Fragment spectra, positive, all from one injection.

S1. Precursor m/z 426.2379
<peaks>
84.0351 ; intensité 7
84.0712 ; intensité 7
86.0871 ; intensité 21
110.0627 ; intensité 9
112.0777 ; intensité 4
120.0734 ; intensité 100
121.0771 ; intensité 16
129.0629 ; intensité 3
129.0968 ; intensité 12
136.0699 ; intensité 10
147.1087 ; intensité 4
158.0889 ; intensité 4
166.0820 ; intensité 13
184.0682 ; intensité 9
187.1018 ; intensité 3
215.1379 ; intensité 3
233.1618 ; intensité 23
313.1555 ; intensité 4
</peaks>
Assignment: Ion formula probably C24H32N3O4+. This scan alone may not settle the call. Some main peaks are unassigned, so the spectrum may be mixed. Eluted at 4.4 min.

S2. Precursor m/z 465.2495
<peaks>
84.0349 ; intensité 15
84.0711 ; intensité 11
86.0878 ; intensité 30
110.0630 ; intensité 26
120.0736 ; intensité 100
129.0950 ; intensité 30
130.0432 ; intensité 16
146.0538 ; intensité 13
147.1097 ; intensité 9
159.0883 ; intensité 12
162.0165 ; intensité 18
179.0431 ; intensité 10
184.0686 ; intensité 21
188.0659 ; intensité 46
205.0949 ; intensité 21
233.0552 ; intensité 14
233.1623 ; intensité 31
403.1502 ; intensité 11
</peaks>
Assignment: Composition C26H33N4O4+; not identified further. This scan alone may not settle the call. Some main peaks are unassigned, so the spectrum may be mixed. Eluted at 4.5 min.

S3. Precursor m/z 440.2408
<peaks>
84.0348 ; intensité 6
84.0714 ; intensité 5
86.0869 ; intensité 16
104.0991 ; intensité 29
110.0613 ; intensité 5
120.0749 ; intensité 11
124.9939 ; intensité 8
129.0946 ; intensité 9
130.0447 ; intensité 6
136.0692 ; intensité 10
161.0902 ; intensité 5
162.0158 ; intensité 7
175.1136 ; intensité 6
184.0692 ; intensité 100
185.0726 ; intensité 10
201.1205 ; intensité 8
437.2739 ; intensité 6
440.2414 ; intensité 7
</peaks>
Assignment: Ion formula probably C19H39NO8P+. Eluted at 4.5 min.

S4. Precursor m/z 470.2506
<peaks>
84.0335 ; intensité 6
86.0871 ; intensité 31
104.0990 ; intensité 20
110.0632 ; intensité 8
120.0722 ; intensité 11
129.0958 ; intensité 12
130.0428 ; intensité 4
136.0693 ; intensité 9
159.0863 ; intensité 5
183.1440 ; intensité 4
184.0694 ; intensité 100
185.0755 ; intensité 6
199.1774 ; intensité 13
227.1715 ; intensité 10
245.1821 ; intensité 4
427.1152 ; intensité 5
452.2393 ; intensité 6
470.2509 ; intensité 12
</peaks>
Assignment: Ion formula probably C20H41NO9P+. This scan alone may not settle the call. Eluted at 4.5 min.

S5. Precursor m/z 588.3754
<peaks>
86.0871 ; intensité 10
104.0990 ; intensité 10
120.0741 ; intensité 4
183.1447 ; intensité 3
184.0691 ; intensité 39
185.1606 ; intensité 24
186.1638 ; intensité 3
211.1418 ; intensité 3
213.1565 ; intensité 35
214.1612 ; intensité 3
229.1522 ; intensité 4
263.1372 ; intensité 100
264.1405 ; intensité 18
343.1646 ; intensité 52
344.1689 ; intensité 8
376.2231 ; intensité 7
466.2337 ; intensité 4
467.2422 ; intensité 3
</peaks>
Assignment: C31H50N5O6+; most likely C31H49N5O6 as [M+H]+. No structure assigned. Eluted at 4.5 min.

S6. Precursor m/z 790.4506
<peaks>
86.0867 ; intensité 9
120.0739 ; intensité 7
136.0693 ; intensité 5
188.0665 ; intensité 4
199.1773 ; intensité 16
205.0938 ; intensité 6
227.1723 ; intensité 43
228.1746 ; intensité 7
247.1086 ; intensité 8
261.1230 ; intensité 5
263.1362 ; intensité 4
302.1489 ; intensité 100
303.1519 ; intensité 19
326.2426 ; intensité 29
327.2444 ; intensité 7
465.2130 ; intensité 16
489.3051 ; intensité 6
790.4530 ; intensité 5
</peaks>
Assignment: [M+H]+ of C42H59N7O8; a weak lead is CCC(C)C(NC(=O)C(N)CC(C)C)C(=O)NC(C(=O)NC(Cc1ccc(O)cc1)C(=O)N1CCCC1C(=O)NC(Cc1c[nH]c2ccccc12)C(=O)O)C(C)C or something close to it. Likely class: Polypeptides. (p = 0.51). Eluted at 4.6 min.
Candidates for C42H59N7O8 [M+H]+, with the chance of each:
CCC(C)C(NC(=O)C(N)CC(C)C)C(=O)NC(C(=O)NC(Cc1ccc(O)cc1)C(=O)N1CCCC1C(=O)NC(Cc1c[nH]c2ccccc12)C(=O)O)C(C)C, p=0.31
none of these, p=0.69

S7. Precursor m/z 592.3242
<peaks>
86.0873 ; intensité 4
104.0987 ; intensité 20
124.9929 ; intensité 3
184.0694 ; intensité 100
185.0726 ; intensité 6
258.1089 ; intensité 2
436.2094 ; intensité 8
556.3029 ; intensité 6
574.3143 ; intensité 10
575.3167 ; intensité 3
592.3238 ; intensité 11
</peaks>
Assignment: Ion formula probably C28H51NO10P+. Eluted at 4.6 min.

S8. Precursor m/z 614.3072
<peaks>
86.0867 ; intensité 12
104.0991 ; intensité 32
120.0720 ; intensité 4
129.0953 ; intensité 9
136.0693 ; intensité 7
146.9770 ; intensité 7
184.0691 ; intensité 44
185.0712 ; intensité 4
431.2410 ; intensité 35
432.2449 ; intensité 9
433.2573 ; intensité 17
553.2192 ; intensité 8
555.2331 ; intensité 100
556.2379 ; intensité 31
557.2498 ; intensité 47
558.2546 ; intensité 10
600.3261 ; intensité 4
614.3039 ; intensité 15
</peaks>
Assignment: Ion formula probably C28H50NNaO10P+. Eluted at 4.6 min.

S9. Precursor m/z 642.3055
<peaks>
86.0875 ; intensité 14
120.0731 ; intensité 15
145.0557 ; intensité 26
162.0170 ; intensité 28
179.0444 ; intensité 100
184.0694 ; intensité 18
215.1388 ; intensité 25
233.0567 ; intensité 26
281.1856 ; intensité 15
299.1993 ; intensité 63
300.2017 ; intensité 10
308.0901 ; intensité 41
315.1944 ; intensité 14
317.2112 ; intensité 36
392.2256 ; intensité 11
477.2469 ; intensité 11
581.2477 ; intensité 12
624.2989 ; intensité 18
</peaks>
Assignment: [M+H]+ of C30H47N3O10S; a weak lead is prostaglandin A2-S-(R)-glutathione, CCCCCC(O)C=CC1C(SCC(NC(=O)CCC(N)C(=O)O)C(=O)NCC(=O)O)CC(=O)C1CC=CCCCC(=O)O or something close to it. (p = 0.50). Eluted at 4.7 min.
Candidates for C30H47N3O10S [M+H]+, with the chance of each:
prostaglandin J2-S-(S)-glutathione, CCCCCC(O)C=CC1C(=O)CC(SCC(NC(=O)CCC(N)C(=O)O)C(=O)NCC(=O)O)C1CC=CCCCC(=O)O, p=0.28
prostaglandin A2-S-(R)-glutathione, CCCCCC(O)C=CC1C(SCC(NC(=O)CCC(N)C(=O)O)C(=O)NCC(=O)O)CC(=O)C1CC=CCCCC(=O)O, p=0.18
none of these, p=0.54

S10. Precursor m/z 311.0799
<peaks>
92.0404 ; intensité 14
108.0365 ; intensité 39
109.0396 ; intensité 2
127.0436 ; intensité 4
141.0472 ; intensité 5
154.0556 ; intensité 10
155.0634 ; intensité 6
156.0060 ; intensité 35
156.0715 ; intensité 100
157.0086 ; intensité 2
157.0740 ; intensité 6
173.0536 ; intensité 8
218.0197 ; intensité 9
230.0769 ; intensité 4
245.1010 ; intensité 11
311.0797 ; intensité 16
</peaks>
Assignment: Main product ions: 245.1010 C12H13N4O2+, 155.0634 C7H11N2S+, 141.0472 C6H9N2S+. Likely Sulfadimethoxine, COc1cc(NS(=O)(=O)c2ccc(N)cc2)nc(OC)n1 or a close isomer (C12H14N4O4S, [M+H]+). (p = 0.73). Eluted at 4.7 min.
Candidates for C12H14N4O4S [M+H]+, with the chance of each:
Sulfadimethoxine, COc1cc(NS(=O)(=O)c2ccc(N)cc2)nc(OC)n1, p=0.24
Sulfadoxine, COc1ncnc(NS(=O)(=O)c2ccc(N)cc2)c1OC, p=0.11
sulphamoprine, COc1cc(OC)nc(NS(=O)(=O)c2ccc(N)cc2)n1, p=0.03
none of these, p=0.62

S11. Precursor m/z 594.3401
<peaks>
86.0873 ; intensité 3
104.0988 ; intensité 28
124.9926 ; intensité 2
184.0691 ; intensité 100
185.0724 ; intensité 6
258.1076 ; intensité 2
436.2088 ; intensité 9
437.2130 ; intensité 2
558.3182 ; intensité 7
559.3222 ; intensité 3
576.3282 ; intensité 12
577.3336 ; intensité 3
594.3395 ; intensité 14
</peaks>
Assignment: Ion formula probably C28H53NO10P+. Eluted at 4.8 min.

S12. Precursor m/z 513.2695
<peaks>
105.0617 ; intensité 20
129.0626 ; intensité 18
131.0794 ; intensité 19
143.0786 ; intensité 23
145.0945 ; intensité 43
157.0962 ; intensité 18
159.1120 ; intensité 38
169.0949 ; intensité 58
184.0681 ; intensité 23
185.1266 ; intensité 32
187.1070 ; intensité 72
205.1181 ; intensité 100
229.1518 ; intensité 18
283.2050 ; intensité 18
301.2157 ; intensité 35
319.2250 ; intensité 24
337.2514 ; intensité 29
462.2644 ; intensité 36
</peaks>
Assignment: Ion formula probably C26H41O10+. This ion alone may not settle the call. Some main peaks are unassigned, so the spectrum may be mixed. Eluted at 4.9 min.

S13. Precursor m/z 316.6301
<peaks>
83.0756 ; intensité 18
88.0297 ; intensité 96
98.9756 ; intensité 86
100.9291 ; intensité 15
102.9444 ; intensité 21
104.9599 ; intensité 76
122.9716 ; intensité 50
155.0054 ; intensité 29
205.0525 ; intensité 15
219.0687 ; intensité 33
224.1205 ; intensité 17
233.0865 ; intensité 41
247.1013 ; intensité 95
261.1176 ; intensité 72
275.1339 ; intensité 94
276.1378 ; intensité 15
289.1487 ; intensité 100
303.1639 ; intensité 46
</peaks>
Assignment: No confident formula. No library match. Eluted at 5.0 min.

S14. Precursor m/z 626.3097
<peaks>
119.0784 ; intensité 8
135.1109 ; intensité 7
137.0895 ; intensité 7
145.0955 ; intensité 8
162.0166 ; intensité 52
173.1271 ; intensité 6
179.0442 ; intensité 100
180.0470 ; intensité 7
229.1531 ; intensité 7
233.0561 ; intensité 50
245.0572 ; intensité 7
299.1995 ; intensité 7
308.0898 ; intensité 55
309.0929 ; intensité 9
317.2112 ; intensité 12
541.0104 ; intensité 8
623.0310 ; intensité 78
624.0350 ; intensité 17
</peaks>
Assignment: Main product ions: 179.0442 C8H7N2O3+, 145.0955 C6H13N2O2+. Ion formula probably C30H48N3O9S+. (p = 0.55). Eluted at 5.0 min.

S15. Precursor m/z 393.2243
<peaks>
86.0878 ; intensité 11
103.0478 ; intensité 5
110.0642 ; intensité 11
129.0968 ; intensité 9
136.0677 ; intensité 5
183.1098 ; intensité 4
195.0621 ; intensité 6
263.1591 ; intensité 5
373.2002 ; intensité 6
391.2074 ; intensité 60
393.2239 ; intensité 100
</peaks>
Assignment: Ion formula probably C20H34NaO6+. This scan alone may not settle the call. Eluted at 5.1 min.

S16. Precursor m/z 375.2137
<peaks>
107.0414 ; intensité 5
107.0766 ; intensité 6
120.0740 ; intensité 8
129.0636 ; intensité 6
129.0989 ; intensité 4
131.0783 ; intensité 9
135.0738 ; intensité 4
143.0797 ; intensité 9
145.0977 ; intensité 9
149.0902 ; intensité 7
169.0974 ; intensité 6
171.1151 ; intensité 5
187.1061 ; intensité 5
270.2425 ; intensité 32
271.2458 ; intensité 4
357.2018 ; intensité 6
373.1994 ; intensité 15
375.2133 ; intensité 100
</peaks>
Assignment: Mass differences fit H2O to 357.2018. Composition C20H32NaO5+; not identified further. This scan alone may not settle the call. Eluted at 5.1 min.

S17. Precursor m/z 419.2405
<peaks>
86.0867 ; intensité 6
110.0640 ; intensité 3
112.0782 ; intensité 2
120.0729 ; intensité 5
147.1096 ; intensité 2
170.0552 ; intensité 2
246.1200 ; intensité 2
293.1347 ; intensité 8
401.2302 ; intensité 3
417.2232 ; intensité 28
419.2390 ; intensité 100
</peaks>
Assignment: Ion formula probably C22H36NaO6+. Eluted at 5.2 min.

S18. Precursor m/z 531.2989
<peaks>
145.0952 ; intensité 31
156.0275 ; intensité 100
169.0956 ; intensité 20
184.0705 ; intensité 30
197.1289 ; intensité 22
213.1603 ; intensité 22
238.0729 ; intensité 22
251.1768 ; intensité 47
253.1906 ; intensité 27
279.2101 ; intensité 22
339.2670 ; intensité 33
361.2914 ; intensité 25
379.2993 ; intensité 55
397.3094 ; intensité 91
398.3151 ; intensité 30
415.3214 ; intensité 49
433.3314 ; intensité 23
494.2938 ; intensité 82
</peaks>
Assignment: No confident formula. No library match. Eluted at 5.2 min.

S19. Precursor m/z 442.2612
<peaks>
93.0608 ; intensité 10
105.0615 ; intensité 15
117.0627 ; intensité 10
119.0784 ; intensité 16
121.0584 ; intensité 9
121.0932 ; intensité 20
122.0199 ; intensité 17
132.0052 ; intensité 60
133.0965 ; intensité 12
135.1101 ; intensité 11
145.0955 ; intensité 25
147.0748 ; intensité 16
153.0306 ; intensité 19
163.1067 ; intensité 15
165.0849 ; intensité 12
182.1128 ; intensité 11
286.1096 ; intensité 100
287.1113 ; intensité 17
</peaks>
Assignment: Small ions: 163.1067 C6H15N2O3+, 133.0965 C5H13N2O2+. No confident formula. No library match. Eluted at 5.3 min.

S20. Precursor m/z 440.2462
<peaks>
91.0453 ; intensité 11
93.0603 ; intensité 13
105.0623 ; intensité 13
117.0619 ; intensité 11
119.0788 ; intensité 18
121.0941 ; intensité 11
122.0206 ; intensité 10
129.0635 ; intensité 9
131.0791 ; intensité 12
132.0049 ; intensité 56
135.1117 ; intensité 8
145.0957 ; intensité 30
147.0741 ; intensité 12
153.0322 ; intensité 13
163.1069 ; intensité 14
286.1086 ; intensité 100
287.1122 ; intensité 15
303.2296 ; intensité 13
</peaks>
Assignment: C23H38NO5S+; most likely C23H37NO5S as [M+H]+. No structure assigned. This scan alone may not settle the call. (p = 0.82). Eluted at 5.3 min.
Candidates, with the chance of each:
LTE4, CCCCCC=CCC=CC=CC=CC(SCC(N)C(=O)O)C(O)CCCC(=O)O as [M+H]+, p=0.06
14,15-LTE4 (LMFA03020033), CCCCCC(O)C(C=CC=CC=CCC=CCCCC(=O)O)SCC(N)C(=O)O as [M+H]+, p=0.05
eLTB3, CCCCCC=CCC(O)CC=CC=CC(SCC(N)C(=O)O)C(O)CCCC(=O)O as [M+H-H2O]+, p=0.03
none of these, p=0.86

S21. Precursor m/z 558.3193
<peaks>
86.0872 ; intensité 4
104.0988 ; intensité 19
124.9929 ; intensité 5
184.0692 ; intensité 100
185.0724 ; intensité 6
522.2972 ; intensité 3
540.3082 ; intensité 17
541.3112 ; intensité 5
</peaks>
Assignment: Composition C28H49NO8P+; not identified further. This scan alone may not settle the call. Eluted at 5.4 min.

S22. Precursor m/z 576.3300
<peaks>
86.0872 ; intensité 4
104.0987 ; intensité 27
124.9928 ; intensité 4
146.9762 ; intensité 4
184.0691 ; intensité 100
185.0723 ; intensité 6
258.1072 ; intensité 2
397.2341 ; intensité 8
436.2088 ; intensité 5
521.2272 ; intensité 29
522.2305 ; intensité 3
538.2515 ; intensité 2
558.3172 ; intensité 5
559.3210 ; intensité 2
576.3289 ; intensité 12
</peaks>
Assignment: Assigned ions: 558.3172 C28H49NO8P+, 397.2341 C25H33O4+. Ion formula probably C28H51NO9P+. Eluted at 5.4 min.

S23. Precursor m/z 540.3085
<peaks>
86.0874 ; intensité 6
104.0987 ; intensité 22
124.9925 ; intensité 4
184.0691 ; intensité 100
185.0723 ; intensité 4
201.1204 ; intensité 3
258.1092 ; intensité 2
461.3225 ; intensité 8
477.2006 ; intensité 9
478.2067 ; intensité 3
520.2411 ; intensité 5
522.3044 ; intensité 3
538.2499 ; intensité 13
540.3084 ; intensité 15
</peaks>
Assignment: Ion formula probably C28H47NO7P+. Eluted at 5.4 min.

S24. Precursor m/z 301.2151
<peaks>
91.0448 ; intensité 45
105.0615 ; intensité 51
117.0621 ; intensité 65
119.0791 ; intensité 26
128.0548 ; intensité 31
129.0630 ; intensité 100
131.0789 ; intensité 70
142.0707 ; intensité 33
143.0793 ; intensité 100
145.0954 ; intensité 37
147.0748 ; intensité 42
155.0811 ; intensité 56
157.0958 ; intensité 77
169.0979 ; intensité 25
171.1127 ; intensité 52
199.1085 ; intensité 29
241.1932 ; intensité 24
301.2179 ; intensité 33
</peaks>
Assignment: Mass differences fit C2H4O2 to 241.1932. Ion formula probably C20H29O2+. Some main peaks are unassigned, so the spectrum may be mixed. Eluted at 5.4 min.

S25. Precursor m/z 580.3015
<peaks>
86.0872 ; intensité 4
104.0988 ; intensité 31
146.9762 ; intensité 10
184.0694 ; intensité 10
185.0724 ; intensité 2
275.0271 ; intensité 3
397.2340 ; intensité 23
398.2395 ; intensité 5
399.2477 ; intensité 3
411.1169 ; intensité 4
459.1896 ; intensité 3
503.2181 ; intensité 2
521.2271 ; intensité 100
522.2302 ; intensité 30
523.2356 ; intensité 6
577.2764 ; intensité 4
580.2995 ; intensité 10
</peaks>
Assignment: Composition C28H48NNaO8P+; not identified further. Eluted at 5.4 min.

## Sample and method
Organism or sample type: Kyphosus vaigiensis
Mass spectrometer: maXis
Preparation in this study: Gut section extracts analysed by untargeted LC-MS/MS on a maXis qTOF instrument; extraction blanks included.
Treatment: Gracilaria diet
Setting: farmed
Material: stomach
Title: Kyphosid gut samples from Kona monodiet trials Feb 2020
Keywords: fish, seaweed, digestion, metabolomics
Accession: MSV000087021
